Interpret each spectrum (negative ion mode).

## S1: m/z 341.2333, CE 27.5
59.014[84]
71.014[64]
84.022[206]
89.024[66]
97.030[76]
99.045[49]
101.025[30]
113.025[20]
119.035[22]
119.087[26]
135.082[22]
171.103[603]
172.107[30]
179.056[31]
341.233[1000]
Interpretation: Likely the lipid FA 18:2;O3 methyl ester (C19H34O5, [M-H]-).
Peak formulas, by exact mass: 341.233: precursor; 171.103: C9H15O3-; 119.087: C9H11-; 101.025: C4H5O3-; 99.045: C5H7O2-; 97.030: C5H5O2-; 89.024: C3H5O3-; 71.014: C3H3O2-; 59.014: C2H3O2-

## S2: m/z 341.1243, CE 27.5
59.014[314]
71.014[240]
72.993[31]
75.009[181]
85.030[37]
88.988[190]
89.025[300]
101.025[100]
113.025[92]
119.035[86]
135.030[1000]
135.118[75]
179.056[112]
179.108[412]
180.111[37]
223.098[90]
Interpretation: Ion formula probably C16H21O8-.
Peak formulas, by exact mass: 223.098: C12H15O4-; 179.108: C11H15O2-; 179.056: C6H11O6-; 135.118: C10H15-; 135.030: C4H7O5-; 119.035: C4H7O4-; 113.025: C5H5O3-; 101.025: C4H5O3-; 89.025: C3H5O3-; 88.988: C2HO4-; 75.009: C2H3O3-; 71.014: C3H3O2-; 59.014: C2H3O2-

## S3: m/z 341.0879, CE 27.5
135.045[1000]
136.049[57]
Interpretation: [M-H]- of C15H18O9; probably Caffeic acid 3-glucoside, O=C(O)C=Cc1ccc(O)c(OC2OC(CO)C(O)C(O)C2O)c1 or a near isomer. Class: Organooxygen compounds.
Peak formulas, by exact mass: 135.045: C8H7O2-
Chance of each structure for C15H18O9 [M-H]-: Glucocaffeic acid, O=C(O)C=Cc1ccc(OC2OC(CO)C(O)C(O)C2O)c(O)c1 (0.10); Caffeic acid hexoside, O=C(C=Cc1ccc(O)c(O)c1)OC1OC(CO)C(O)C(O)C1O (0.10); Caffeic acid 3-glucoside, O=C(O)C=Cc1ccc(O)c(OC2OC(CO)C(O)C(O)C2O)c1 (0.06); none of these (0.74)

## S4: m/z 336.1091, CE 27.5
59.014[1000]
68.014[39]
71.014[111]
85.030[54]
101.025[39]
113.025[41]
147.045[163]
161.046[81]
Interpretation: C16H18NO7-; most likely C16H19NO7 as [M-H]-. No structure assigned.
Peak formulas, by exact mass: 161.046: C6H9O5-; 147.045: C9H7O2-; 113.025: C5H5O3-; 85.030: C4H5O2-; 71.014: C3H3O2-; 59.014: C2H3O2-

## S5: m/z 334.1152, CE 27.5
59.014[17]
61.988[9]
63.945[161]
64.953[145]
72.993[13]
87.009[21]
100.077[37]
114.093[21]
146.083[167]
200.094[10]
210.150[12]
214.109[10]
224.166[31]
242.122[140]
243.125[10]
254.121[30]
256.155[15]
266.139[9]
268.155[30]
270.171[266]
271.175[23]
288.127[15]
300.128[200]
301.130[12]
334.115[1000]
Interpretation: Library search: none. Ranked ion formulas (unconfirmed): C14H24NO4S2- (score 0.79, explains 90%). If right, neutral C14H25NO4S2, [M-H]-. Assuming C14H24NO4S2-: peaks explained: 300.128 C14H22NO4S-, 288.127 C13H22NO4S-, 270.171 C14H24NO4-, 268.155 C14H22NO4-, 256.155 C13H22NO4-, 242.122 C12H20NO2S-, 224.166 C13H22NO2-, 210.150 C12H20NO2-, 146.083 C6H12NO3-, 114.093 C6H12NO-, 100.077 C5H10NO-, 87.009 C3H3O3-, 72.993 C2HO3-, 64.953 HS2-, 59.014 C2H3O2-. Losses from the precursor: H2S to 300.128.

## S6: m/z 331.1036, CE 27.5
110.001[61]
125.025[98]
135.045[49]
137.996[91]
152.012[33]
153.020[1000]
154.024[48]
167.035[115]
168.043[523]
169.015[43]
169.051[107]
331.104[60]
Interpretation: Tentatively Koaburaside, COc1cc(OC2OC(CO)C(O)C(O)C2O)cc(OC)c1O or a related isomer (C14H20O9, [M-H]-). Class: Organooxygen compounds.
Peak formulas, by exact mass: 331.104: precursor; 169.051: C8H9O4-; 169.015: C7H5O5-; 168.043: C8H8O4-•; 167.035: C8H7O4-; 153.020: C7H5O4-; 135.045: C8H7O2-; 125.025: C6H5O3-
Chance of each structure for C14H20O9 [M-H]-: Koaburaside, COc1cc(OC2OC(CO)C(O)C(O)C2O)cc(OC)c1O (0.41); Leonuriside A, COc1cc(O)cc(OC)c1OC1OC(CO)C(O)C(O)C1O (0.07); none of these (0.52)

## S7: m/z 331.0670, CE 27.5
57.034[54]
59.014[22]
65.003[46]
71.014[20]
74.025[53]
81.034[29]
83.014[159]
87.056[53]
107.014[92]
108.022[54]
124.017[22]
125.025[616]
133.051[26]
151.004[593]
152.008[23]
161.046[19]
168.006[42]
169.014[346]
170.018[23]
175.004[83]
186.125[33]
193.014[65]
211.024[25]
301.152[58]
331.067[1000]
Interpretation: Tentatively O=C(O)c1c(O)cc(OC2OC(CO)C(O)C(O)C2O)cc1O or a related isomer (C13H16O10, [M-H]-).
Peak formulas, by exact mass: 331.067: precursor; 211.024: C9H7O6-; 193.014: C9H5O5-; 169.014: C7H5O5-; 133.051: C5H9O4-; 125.025: C6H5O3-; 83.014: C4H3O2-; 81.034: C5H5O-; 65.003: C4HO-; 57.034: C3H5O-
Chance of each structure for C13H16O10 [M-H]-: O=C(O)c1c(O)cc(OC2OC(CO)C(O)C(O)C2O)cc1O (0.18); O=C(O)c1c(O)cc(O)cc1OC1OC(CO)C(O)C(O)C1O (0.05); none of these (0.77)

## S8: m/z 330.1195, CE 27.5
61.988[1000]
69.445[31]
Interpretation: Ion formula probably C14H20NO8-.

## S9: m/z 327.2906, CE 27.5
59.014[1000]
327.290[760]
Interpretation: C20H39O3-; most likely C20H40O3 as [M-H]-. No structure assigned.
Peak formulas, by exact mass: 327.290: precursor; 59.014: C2H3O2-

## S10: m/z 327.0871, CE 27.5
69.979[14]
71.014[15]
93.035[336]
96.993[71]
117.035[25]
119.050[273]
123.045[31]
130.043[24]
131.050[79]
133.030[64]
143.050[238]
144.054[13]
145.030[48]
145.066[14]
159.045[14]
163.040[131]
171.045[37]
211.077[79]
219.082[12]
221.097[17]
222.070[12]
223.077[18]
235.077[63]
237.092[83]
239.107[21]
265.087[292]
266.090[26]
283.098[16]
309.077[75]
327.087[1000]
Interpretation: Tentatively 2,4-bis(4-hydroxyphenyl)cyclobutane-1,3-dicarboxylic acid, O=C(O)C1C(c2ccc(O)cc2)C(C(=O)O)C1c1ccc(O)cc1 or a related isomer (C18H16O6, [M-H]-).
Peak formulas, by exact mass: 327.087: precursor; 309.077: C18H13O5- loss of H2O; 283.098: C17H15O4- loss of CO2; 265.087: C17H13O3- loss of CH2O3; 239.107: C16H15O2- loss of C2O4; 237.092: C16H13O2- loss of C2H2O4; 235.077: C16H11O2- loss of C2H4O4; 223.077: C15H11O2-; 221.097: C16H13O-; 211.077: C14H11O2-; 171.045: C11H7O2-; 163.040: C9H7O3-; 159.045: C10H7O2-; 145.066: C10H9O-; 145.030: C9H5O2-; 143.050: C10H7O-; 133.030: C8H5O2-; 131.050: C9H7O-; 123.045: C7H7O2-; 119.050: C8H7O-; 117.035: C8H5O-; 96.993: C4HO3-; 93.035: C6H5O-; 71.014: C3H3O2-
Chance of each structure for C18H16O6 [M-H]-: 2,4-bis(4-hydroxyphenyl)cyclobutane-1,3-dicarboxylic acid, O=C(O)C1C(c2ccc(O)cc2)C(C(=O)O)C1c1ccc(O)cc1 (0.38); O=C(O)C1C(C(=O)O)C(c2ccc(O)cc2)C1c1ccc(O)cc1 (0.10); 2,4-bis(2-hydroxyphenyl)cyclobutane-1,3-dicarboxylic acid, O=C(O)C1C(c2ccccc2O)C(C(=O)O)C1c1ccccc1O (0.03); none of these (0.49)

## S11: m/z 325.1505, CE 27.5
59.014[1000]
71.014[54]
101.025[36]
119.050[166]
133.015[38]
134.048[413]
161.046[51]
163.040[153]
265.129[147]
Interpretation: C13H25O9-; most likely C11H22O7 as [M+CH3COO]-. No structure assigned.
Peak formulas, by exact mass: 265.129: C11H21O7- loss of C2H4O2; 163.040: C9H7O3-; 161.046: C6H9O5-; 119.050: C8H7O-; 71.014: C3H3O2-; 59.014: C2H3O2-

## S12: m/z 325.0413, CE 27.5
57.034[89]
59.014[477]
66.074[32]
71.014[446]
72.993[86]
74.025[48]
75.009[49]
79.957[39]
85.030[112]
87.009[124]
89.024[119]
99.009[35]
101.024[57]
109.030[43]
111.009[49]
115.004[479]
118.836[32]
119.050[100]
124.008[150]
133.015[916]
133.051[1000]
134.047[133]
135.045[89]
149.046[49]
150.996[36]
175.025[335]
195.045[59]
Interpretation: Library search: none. Ranked ion formulas (unconfirmed): C10H13O12- (score 0.85, explains 89%). If right, neutral C10H14O12, [M-H]-. Assuming C10H13O12-: main product ions: 175.025 C6H7O6-, 149.046 C5H9O5-, 135.045 C8H7O2-, 133.051 C5H9O4-, 133.015 C4H5O5-, 115.004 C4H3O4-, 111.009 C5H3O3-, 109.030 C6H5O2-, 101.024 C4H5O3-, 89.024 C3H5O3-, 87.009 C3H3O3-, 85.030 C4H5O2-, 75.009 C2H3O3-, 72.993 C2HO3-, 71.014 C3H3O2-, 59.014 C2H3O2-, 57.034 C3H5O-.

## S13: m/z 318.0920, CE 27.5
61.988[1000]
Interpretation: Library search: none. Ranked ion formulas (unconfirmed): C15H16N3O3S- (score 0.89, explains 79%).

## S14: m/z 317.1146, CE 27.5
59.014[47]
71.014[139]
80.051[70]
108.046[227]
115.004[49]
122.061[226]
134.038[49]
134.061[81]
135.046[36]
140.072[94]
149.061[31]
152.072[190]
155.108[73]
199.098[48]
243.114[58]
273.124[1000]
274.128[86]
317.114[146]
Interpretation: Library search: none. Ranked ion formulas (unconfirmed): C16H17N2O5- (score 0.31, explains 95%). Losses from the precursor: CO2 to 273.124. Low-mass fragments fit 155.108 C9H15O2-, 152.072 C8H10NO2-, 140.072 C7H10NO2-, 122.061 C7H8NO-, 108.046 C6H6NO-, 80.051 C5H6N-, 71.014 C3H3O2-.

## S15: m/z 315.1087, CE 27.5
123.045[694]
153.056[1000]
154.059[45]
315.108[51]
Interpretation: Tentatively Cimidahurinine, OCCc1ccc(O)c(OC2OC(CO)C(O)C(O)C2O)c1 or a related isomer (C14H20O8, [M-H]-). Class: Organooxygen compounds.
Peak formulas, by exact mass: 315.108: precursor; 153.056: C8H9O3-; 123.045: C7H7O2-
Chance of each structure for C14H20O8 [M-H]-: 2-Hydroxy-4-(2-hydroxyethyl)phenyl-beta-D-glucopyranoside, OCCc1ccc(OC2OC(CO)C(O)C(O)C2O)c(O)c1 (0.10); Cimidahurinine, OCCc1ccc(O)c(OC2OC(CO)C(O)C(O)C2O)c1 (0.05); none of these (0.85)

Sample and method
Organism listed for the study: Carica papaya
Mass spectrometer: Q Exactive
Study: Reference metabolome of Carica papaya, several tissues, redundant spectra removed
